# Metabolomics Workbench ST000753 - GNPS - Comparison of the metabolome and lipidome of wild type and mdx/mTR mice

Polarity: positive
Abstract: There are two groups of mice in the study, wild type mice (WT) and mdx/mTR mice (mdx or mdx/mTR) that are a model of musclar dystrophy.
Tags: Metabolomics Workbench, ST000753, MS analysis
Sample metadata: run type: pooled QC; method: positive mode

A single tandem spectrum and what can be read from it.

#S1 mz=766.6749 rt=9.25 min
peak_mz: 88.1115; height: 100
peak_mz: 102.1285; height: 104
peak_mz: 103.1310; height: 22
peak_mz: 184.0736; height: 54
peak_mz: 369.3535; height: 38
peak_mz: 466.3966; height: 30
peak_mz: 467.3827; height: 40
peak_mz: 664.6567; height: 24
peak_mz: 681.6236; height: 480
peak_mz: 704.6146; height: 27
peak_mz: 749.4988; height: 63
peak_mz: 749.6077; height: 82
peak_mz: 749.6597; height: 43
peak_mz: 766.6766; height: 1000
Fragments with one fitting formula: 102.1285 C6H16N+, 88.1115 C5H14N+.
